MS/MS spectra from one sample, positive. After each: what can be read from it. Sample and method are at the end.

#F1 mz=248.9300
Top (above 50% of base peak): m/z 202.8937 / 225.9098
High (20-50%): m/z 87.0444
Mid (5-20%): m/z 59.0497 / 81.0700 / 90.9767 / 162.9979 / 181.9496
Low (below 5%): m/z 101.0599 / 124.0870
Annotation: Reads as inorganic or metal-containing ion. (p = 0.80). It comes off at 7.6 min.

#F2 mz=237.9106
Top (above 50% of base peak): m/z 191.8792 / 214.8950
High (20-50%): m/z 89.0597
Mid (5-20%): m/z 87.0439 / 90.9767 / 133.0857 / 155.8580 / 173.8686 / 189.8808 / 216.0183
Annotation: Reads as inorganic or metal-containing ion. (p = 0.80). It comes off at 7.6 min.

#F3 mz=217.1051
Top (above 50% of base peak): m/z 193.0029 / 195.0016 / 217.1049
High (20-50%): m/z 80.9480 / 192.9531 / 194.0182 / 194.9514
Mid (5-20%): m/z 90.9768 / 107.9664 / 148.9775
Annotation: Reads as inorganic or metal-containing ion. A better scan would help confirm this. (p = 0.69). It comes off at 7.6 min.

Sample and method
Species: Rattus norvegicus
Instrument: Q Exactive
Material: feces
Dataset: ONR RatStudy
